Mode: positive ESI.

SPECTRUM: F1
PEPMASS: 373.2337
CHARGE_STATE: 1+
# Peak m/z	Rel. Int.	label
210.1487	100	C12H20NO2+
182.1538	37	C11H20NO+
337.2120	25	C18H29N2O4+
100.1120	20	C6H14N+
228.1592	20	C12H22NO3+ from *CCCCCCNC(=O)CCCCC(=O)O
355.2227	19	C18H31N2O5+
128.0704	15	C6H10NO2+
111.0440	10	C6H7O2+
140.0704	8	C7H10NO2+
373.2334	7	precursor
227.1750	4	C12H23N2O2+
245.1855	4	C12H25N2O3+ from *NCCCCCCNC(=O)CCCCC(=O)O
100.0755	4
112.0756	3
Interpretation: Likely O=C(O)CCCCC(=O)NCCCCCCNC(=O)CCCCC(=O)O (C18H32N2O6, [M+H]+). Confidence 0.77. Observed at 2.8 min.
Chance of each structure for C18H32N2O6 [M+H]+: 0.77 O=C(O)CCCCC(=O)NCCCCCCNC(=O)CCCCC(=O)O | 0.23 other

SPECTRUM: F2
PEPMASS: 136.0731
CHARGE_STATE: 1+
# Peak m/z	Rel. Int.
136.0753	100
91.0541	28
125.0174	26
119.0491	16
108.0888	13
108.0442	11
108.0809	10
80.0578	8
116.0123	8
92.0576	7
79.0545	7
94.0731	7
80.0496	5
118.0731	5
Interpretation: Small ions: 80.0496 C5H6N+. No confident formula. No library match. Observed at 1.1 min.

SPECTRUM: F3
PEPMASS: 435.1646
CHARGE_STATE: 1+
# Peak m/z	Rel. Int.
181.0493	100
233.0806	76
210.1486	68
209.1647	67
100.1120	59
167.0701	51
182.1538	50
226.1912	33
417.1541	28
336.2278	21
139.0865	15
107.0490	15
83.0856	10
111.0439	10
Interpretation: C22H27O9+; most likely C22H26O9 as [M+H]+. No structure assigned. Observed at 2.9 min.

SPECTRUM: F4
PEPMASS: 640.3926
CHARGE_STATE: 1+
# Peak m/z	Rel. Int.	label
121.0646	100	C8H9O+ from *CCOc1ccccc1
89.0596	55	C4H9O2+ from *CCOCCO
165.0909	25	C10H13O2+ from *CCOCCOc1ccccc1
133.0857	25	C6H13O3+ from *CCOCCOCCO
93.0697	22	C7H9+
87.0441	11	C4H7O2+
95.0491	8	C6H7O+ from *Oc1ccccc1
147.0803	8	C10H11O+
91.0540	7	C7H7+
640.4007	6
177.1124	6	C8H17O4+ from *CCOCCOCCOCCO
209.1170	5	C12H17O3+ from *CCOCCOCCOc1ccccc1
103.0540	5	C8H7+
149.0963	4
Interpretation: Likely OCCOCCOCCOCCOCCOCCOCCOCCOCCOCCOCCOCCOc1ccccc1 (C30H54O13, [M+NH4]+). Likely class: Phenol ethers. Confidence 0.75. Observed at 4.1 min.
Chance of each structure for C30H54O13 [M+NH4]+: 0.75 OCCOCCOCCOCCOCCOCCOCCOCCOCCOCCOCCOCCOc1ccccc1 | 0.25 other

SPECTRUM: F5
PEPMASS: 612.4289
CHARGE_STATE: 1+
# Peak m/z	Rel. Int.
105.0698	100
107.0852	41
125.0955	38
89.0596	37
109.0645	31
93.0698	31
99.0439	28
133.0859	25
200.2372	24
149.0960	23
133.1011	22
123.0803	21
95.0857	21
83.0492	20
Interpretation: Small ions: 149.0960 C10H13O+, 133.1011 C10H13+, 133.0859 C6H13O3+, 123.0803 C8H11O+, 109.0645 C7H9O+, 107.0852 C8H11+, 105.0698 C8H9+, 99.0439 C5H7O2+, 95.0857 C7H11+, 93.0698 C7H9+, 89.0596 C4H9O2+, 83.0492 C5H7O+. No confident formula. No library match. Observed at 5.2 min.

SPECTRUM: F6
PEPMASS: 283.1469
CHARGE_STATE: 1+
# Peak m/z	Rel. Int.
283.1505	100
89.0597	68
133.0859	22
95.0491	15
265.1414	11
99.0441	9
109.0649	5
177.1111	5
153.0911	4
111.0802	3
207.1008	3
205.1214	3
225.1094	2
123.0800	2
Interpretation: Small ions: 153.0911 C9H13O2+, 109.0649 C7H9O+, 99.0441 C5H7O2+, 95.0491 C6H7O+, 89.0597 C4H9O2+. No confident formula. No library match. Observed at 2.2 min.

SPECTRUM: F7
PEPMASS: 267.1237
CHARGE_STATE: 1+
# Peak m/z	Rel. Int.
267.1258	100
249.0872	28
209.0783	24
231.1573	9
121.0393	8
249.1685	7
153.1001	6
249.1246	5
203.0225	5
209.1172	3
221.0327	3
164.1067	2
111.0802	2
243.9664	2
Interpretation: Small ions: 164.1067 C10H14NO+, 111.0802 C7H11O+. No confident formula. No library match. Observed at 0.8 min.

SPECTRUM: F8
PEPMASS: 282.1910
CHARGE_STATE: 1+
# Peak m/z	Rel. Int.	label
89.0597	100	C4H9O2+
133.0858	39	C6H13O3+
282.1912	36	precursor
177.1119	24	C8H17O4+
87.0441	4	C4H7O2+
265.1637	3
Interpretation: Likely 18-Crown-6, C1COCCOCCOCCOCCOCCO1 (C12H24O6, [M+NH4]+). Likely class: Organooxygen compounds. Confidence 0.79. Observed at 2.3 min.
Chance of each structure for C12H24O6 [M+NH4]+: 0.79 18-Crown-6, C1COCCOCCOCCOCCOCCO1 | 0.21 other

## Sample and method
Study organism: Homo sapiens
Mass spectrometer: Q Exactive
Study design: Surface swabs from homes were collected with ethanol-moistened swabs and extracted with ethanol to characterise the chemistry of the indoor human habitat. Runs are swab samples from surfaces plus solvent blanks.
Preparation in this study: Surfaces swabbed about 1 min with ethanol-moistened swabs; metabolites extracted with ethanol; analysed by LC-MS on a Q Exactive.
Material: surface swab
Extract: ethanol
Setting: house
Study: Homechem LCMS data
Accession: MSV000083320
